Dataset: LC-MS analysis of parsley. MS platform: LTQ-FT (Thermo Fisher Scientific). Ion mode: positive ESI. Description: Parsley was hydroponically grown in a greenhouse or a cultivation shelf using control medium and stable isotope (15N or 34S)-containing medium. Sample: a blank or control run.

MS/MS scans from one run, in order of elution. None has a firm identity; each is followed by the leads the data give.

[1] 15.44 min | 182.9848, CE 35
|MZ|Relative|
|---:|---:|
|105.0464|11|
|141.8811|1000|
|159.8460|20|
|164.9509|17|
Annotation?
Likely inorganic or metal-containing ion.

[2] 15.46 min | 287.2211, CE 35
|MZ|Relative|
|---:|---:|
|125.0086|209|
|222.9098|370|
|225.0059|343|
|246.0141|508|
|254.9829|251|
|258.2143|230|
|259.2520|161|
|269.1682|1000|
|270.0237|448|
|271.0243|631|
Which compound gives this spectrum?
Best ion formula, uncertain: C16H31O4+. Some main peaks are unassigned, so the spectrum may be mixed.

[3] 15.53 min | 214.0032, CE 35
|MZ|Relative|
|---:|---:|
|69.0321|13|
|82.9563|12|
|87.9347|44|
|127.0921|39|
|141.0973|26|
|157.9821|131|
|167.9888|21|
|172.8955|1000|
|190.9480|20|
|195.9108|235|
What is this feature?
Likely inorganic or metal-containing ion. The spectrum may be mixed.

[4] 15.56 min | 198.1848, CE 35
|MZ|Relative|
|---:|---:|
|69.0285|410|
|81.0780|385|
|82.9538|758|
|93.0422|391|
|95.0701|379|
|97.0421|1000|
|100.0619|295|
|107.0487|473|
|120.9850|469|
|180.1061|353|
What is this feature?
Best ion formula, uncertain: C12H24NO+. Some main peaks are unassigned, so the spectrum may be mixed.

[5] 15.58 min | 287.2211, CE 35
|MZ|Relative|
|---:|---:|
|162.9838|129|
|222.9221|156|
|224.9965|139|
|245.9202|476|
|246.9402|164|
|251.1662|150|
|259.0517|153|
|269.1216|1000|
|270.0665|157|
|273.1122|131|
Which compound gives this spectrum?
Best ion formula, uncertain: C16H31O4+. This scan alone may not settle the call. Some main peaks are unassigned, so the spectrum may be mixed.

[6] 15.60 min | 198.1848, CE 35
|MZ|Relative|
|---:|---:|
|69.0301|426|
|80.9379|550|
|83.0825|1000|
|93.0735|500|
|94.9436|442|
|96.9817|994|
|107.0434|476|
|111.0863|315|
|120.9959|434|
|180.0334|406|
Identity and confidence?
Best ion formula, uncertain: C12H24NO+. Some main peaks are unassigned, so the spectrum may be mixed.

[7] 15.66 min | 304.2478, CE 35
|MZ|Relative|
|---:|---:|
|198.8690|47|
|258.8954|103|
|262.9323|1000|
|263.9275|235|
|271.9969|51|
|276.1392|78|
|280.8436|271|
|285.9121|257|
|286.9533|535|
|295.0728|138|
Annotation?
Best ion formula, uncertain: C16H34NO4+. Another ion of the same compound would help confirm this. Some main peaks are unassigned, so the spectrum may be mixed.

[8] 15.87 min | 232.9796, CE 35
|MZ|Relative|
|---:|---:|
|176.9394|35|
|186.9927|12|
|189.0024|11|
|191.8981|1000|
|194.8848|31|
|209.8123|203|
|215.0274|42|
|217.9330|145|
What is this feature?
Likely inorganic or metal-containing ion.

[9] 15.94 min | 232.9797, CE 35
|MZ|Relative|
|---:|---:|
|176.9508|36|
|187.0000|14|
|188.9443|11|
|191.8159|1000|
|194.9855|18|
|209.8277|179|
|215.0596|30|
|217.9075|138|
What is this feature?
Likely inorganic or metal-containing ion. This scan alone may not settle the call.

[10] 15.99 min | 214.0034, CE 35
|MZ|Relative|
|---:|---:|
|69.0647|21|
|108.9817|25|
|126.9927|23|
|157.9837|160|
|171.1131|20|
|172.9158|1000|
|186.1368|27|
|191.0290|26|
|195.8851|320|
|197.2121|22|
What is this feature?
Likely inorganic or metal-containing ion. The spectrum may be mixed.

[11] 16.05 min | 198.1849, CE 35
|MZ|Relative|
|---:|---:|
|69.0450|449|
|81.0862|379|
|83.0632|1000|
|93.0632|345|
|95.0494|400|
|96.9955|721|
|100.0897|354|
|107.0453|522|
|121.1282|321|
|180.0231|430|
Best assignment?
Unassigned.

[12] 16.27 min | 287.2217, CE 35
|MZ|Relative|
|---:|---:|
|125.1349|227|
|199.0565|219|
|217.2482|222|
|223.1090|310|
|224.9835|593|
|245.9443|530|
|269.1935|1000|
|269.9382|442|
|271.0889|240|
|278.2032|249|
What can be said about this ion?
Best ion formula, uncertain: C16H31O4+. Some main peaks are unassigned, so the spectrum may be mixed.

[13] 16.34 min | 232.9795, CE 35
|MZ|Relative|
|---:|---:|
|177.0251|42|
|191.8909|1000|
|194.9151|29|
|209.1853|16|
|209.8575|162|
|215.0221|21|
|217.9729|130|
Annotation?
Likely inorganic or metal-containing ion. This scan alone may not settle the call.

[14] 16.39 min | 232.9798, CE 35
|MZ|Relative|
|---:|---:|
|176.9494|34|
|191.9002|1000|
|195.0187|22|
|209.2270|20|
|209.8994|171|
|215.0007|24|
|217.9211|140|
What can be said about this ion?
Likely inorganic or metal-containing ion. This scan alone may not settle the call.

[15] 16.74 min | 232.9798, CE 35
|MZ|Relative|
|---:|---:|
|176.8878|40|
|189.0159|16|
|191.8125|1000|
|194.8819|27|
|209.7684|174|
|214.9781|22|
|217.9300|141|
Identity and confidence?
Likely inorganic or metal-containing ion. This scan alone may not settle the call.

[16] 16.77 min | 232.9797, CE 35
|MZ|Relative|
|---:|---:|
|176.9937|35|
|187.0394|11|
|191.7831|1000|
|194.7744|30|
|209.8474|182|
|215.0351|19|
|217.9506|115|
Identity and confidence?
Likely inorganic or metal-containing ion. The spectrum may be mixed.

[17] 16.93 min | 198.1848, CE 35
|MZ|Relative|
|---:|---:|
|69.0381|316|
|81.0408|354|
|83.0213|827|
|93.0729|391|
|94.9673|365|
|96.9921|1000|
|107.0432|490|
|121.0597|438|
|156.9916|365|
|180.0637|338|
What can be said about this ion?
Best ion formula, uncertain: C12H24NO+. Some main peaks are unassigned, so the spectrum may be mixed.

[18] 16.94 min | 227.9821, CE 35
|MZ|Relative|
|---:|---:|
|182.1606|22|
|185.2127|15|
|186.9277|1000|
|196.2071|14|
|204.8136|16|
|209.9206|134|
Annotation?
Likely inorganic or metal-containing ion.

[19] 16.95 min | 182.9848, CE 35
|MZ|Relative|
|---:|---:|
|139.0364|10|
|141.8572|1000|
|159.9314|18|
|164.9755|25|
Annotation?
Likely inorganic or metal-containing ion.

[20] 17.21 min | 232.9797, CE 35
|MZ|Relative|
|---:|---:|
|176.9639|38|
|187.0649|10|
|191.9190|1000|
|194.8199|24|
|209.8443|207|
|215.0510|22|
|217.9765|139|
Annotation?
Likely inorganic or metal-containing ion.

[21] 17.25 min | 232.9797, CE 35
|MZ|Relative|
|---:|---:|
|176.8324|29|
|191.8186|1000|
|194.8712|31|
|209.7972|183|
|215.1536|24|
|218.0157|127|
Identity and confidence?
Likely inorganic or metal-containing ion.

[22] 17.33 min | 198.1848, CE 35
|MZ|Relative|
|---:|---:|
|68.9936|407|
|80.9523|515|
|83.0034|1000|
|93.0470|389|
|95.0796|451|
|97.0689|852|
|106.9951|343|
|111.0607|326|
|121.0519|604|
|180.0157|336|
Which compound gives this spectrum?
Best ion formula, uncertain: C12H24NO+. Some main peaks are unassigned, so the spectrum may be mixed. The spectrum may be mixed.

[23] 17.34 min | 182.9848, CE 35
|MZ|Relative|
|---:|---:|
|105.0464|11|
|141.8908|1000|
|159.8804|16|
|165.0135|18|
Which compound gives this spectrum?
Likely inorganic or metal-containing ion.

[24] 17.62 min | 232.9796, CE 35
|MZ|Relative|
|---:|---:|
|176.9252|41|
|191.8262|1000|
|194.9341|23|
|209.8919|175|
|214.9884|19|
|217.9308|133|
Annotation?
Likely inorganic or metal-containing ion. The spectrum may be mixed.

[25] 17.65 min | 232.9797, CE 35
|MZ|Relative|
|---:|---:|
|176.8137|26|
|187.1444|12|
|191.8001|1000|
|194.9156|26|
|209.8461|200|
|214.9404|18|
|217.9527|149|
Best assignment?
Likely inorganic or metal-containing ion. This scan alone may not settle the call.

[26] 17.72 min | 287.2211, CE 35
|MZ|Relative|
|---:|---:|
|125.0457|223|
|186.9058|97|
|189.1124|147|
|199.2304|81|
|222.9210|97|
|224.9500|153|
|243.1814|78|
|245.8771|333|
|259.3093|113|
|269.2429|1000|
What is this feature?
Best ion formula, uncertain: C16H31O4+. Some main peaks are unassigned, so the spectrum may be mixed.

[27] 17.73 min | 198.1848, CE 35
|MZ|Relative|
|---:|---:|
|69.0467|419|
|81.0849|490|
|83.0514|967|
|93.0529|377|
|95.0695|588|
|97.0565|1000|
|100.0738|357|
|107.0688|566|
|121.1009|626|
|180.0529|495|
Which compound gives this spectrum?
Best ion formula, uncertain: C12H24NO+. Some main peaks are unassigned, so the spectrum may be mixed.

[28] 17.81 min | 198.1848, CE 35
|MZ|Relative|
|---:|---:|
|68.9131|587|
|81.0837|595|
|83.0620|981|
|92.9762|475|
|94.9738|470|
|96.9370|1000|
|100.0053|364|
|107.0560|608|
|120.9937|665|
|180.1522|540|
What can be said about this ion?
Best ion formula, uncertain: C12H24NO+. Some main peaks are unassigned, so the spectrum may be mixed.

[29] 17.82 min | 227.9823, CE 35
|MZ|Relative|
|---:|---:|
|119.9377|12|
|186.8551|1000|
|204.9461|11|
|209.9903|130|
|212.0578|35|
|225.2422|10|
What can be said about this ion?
Likely inorganic or metal-containing ion.

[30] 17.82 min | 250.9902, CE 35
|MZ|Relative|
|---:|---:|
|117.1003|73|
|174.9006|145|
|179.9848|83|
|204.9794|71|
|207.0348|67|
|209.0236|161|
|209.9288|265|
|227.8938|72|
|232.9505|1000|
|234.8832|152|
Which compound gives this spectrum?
Likely inorganic or metal-containing ion.
